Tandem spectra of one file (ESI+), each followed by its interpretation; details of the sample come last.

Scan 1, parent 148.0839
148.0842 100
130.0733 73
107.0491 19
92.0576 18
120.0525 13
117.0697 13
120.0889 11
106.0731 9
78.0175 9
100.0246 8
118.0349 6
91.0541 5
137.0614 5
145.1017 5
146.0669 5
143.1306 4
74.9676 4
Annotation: Losses from the precursor: H2O to 130.0733, CO to 120.0889, C2H4 to 120.0525, C2H2O to 106.0731. Formula: undetermined. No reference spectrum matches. tR 737 s.

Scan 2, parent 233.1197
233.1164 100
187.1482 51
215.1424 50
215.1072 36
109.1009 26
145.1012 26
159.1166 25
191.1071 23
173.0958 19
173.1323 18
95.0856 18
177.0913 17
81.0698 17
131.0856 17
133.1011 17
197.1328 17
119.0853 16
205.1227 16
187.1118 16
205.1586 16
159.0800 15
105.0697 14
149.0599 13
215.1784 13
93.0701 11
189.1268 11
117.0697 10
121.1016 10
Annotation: Low-mass fragments fit 109.1009 C8H13+, 95.0856 C7H11+, 81.0698 C6H9+. Formula: undetermined. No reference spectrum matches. tR 723 s.

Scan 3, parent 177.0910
177.0905 100 C11H13O2+ precursor
145.0283 87
131.0855 68 C10H11+
159.0803 57 C11H11O+
149.0962 30 C10H13O+
117.0697 22 C9H9+
91.0541 18 C7H7+
93.0699 18 C7H9+
121.1010 16 C9H13+
133.1011 16 C10H13+
159.1164 15
105.0699 14 C8H9+
135.1167 14
107.0855 14 C8H11+
149.0599 13 C9H9O2+
117.0334 13 C8H5O+
121.0646 12 C8H9O+
133.0652 11 C9H9O+
135.0802 9 C9H11O+
149.1321 9
79.0542 8 C6H7+
95.0852 8 C7H11+
135.0439 6 C8H7O2+
107.0487 6 C7H7O+
119.0854 6 C9H11+
67.0542 5 C5H7+
163.0390 5
81.0699 5 C6H9+
Annotation: The ion is C11H13O2+. tR 726 s.
Structure candidates for C11H12O2 [M+H]+, most likely first: 0.15 Cinnamyl acetate, CC(=O)OCC=Cc1ccccc1; 0.85 other

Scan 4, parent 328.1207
162.0218 100 C5H8NO3S+
197.0630 21 C10H13O2S+
223.0784 17 C12H15O2S+
130.0498 14 C5H8NO3+
328.1188 10 C15H22NO5S+ precursor
122.0268 9 C3H8NO2S+
164.0375 7 C5H10NO3S+
269.0848 6 C13H17O4S+
287.1268 5
237.1136 4
203.1427 4 C14H19O+
85.0283 4 C4H5O2+
286.1100 4 C13H20NO4S+
61.8858 4
89.9626 4
78.0218 4
267.9176 4
76.0369 3
Annotation: Ion C15H22NO5S+, likely [M+H]+ of C15H21NO5S; structure open. Class: Carboxylic acids and derivatives. tR 725 s.

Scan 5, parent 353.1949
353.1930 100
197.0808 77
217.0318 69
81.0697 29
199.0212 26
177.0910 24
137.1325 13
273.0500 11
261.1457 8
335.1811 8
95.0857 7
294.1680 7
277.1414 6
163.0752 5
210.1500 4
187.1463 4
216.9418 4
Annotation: Low-mass fragments fit 137.1325 C10H17+, 95.0857 C7H11+, 81.0697 C6H9+. Formula: undetermined. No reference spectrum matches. tR 733 s.

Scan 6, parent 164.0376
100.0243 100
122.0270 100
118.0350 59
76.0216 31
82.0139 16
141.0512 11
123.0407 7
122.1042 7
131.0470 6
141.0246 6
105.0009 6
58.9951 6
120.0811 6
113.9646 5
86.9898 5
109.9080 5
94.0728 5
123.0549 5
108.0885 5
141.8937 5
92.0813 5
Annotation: Best ion formula, uncertain: C5H10NO3S+. This spectrum alone may not be enough to confirm it. tR 725 s.

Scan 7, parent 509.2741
315.2316 100 C21H31O2+
297.2212 52 C21H29O+
333.2423 51 C21H33O3+
279.2106 31 C21H27+
333.2031 13
269.2266 7 C20H29+
187.1115 6 C13H15O+
255.2113 6 C19H27+
273.2206 4
333.1652 4
141.0184 4
215.1427 3
509.2683 3 C27H41O9+ precursor
159.0292 3
161.1328 3
121.1013 2
285.2216 2
241.1942 2
101.0597 2
223.1478 2
147.1167 2
159.1170 2
227.1786 2
Annotation: Best ion formula, uncertain: C27H41O9+. tR 738 s.

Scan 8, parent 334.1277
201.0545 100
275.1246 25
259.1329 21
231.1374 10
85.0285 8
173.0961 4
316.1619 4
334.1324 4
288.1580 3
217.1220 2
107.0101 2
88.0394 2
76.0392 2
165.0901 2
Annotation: Candidate ion formulas, none certain: C17H20NO6+ (65% of fragment height). Under C17H20NO6+: assigned ions: 259.1329 C16H19O3+, 231.1374 C15H19O2+, 201.0545 C12H9O3+, 173.0961 C12H13O+, 85.0285 C4H5O2+. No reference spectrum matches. tR 725 s.

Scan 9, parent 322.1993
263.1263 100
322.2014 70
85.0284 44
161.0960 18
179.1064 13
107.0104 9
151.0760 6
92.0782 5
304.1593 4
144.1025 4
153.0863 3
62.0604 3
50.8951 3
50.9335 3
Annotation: Losses from the precursor: C3H9N to 263.1263. Low-mass fragments fit 85.0284 C4H5O2+. Formula: undetermined. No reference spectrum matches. tR 726 s.

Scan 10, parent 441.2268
265.1408 100 C13H22NaO4+
265.1766 79 C14H26NaO3+
159.1169 30 C12H15+
191.1071 10 C12H15O2+
263.1625 8 C14H24NaO3+
64.9153 7
Annotation: Best ion formula, uncertain: C21H38NaO6S+. Another ion of the same compound would help confirm this. tR 736 s.

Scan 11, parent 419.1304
243.0989 100 C13H16NaO3+
199.0213 29 C6H8NaO6+
71.0856 24 C5H11+
85.1011 17 C6H13+
149.0234 16 C8H5O3+
419.1269 14 C19H24NaO9+ precursor
57.0702 12 C4H9+
181.0106 6 C6H6NaO5+
261.1092 6 C13H18NaO4+
243.1358 3
Annotation: Best ion formula, uncertain: C19H24NaO9+. tR 723 s.

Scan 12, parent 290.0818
290.0814 100 C13H17NNaO3S+ precursor
159.0419 11 C8H8NaO2+
165.0910 10 C10H13O2+
126.0347 5
81.0696 3 C6H9+
254.1980 3
244.1341 2
272.2087 2
199.9299 2
157.0647 2 C11H9O+
123.1172 2 C9H15+
243.2325 2
69.0700 1 C5H9+
Annotation: Best ion formula, uncertain: C13H17NNaO3S+. tR 735 s.
Structure candidates for C13H17NO3S [M+Na]+, most likely first: 0.13 N-phenylacetyl-methionine, CSCCC(NC(=O)Cc1ccccc1)C(=O)O; 0.87 other

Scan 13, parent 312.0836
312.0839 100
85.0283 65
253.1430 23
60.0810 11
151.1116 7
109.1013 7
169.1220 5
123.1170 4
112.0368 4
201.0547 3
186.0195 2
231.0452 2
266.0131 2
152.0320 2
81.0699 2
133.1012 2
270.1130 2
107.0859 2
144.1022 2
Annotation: Low-mass fragments fit 109.1013 C8H13+, 85.0283 C4H5O2+, 60.0810 C3H10N+. Commonly read as 85.0283 (the acylcarnitine marker), though other structures fit. Formula: undetermined. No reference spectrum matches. tR 740 s.

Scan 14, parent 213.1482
135.1169 100 C10H15+
153.1273 38 C10H17O+ (*C1CCC(=O)C1CCCCC)
195.1374 27 C12H19O2+
88.0756 25
93.0696 24 C7H9+
125.0597 22 C7H9O2+
149.1327 21 C11H17+
177.1272 21 C12H17O+
79.0542 19 C6H7+
157.1010 17
139.0753 15 C8H11O2+
119.0856 15 C9H11+
83.0492 15 C5H7O+
133.1013 15 C10H13+
69.0698 12 C5H9+
145.1014 11 C11H13+
81.0697 11 C6H9+
95.0855 11 C7H11+
195.1014 10
171.1161 10
159.1165 9 C12H15+
67.0545 9 C5H7+
185.1028 9
97.0651 9 C6H9O+
121.1009 8 C9H13+
185.0593 8
57.0700 8 C4H9+ (*CCCC)
83.0854 8 C6H11+
Annotation: Likely Dihydrojasmonic Acid, CCCCCC1C(=O)CCC1CC(=O)O (C12H20O3, [M+H]+). tR 721 s.
Structure candidates for C12H20O3 [M+H]+, most likely first: 0.75 Dihydrojasmonic Acid, CCCCCC1C(=O)CCC1CC(=O)O; 0.09 2-[(1R,5S)-2-oxo-5-pentylcyclopentyl]acetic acid, CCCCCC1CCC(=O)C1CC(=O)O; 0.03 2-[2-(2-methylbutyl)-3-oxocyclopentyl]acetic acid, CCC(C)CC1C(=O)CCC1CC(=O)O; 0.13 other

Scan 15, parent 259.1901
241.1216 100
215.1014 100
177.1637 87 C13H21+
121.1010 62 C9H13+
95.0856 55 C7H11+
93.0700 49 C7H9+
81.0700 41 C6H9+
109.1012 38 C8H13+
223.1693 38 C14H23O2+
231.1375 37
129.0546 35 C6H9O3+
135.1171 35 C10H15+
107.0855 34 C8H11+
187.1475 32 C14H19+
145.1008 32 C11H13+
223.1124 31
205.1592 31 C14H21O+
101.0598 30 C5H9O2+
175.0751 26
133.1010 26 C10H13+
213.1274 25
121.0647 24 C8H9O+
131.0856 21 C10H11+
71.0489 20 C4H7O+
171.0802 20
149.0962 19
109.0656 19 C7H9O+
97.1012 19 C7H13+
Annotation: Best ion formula, uncertain: C14H27O4+. tR 729 s.
Structure candidates for C14H26O4 [M+H]+, most likely first: 0.25 Tetradecanedioic acid, O=C(O)CCCCCCCCCCCCC(=O)O; 0.75 other

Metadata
Organism or sample type: Homo sapiens
Treatment: smokers
Method: LC-MS/MS positive, data-dependent MS2 setting IE1
Material: urine
Title: Metabolomic Profiling of Biological Reference Materials using a Multi-Platform High Resolution Mass Spectrometric Approach
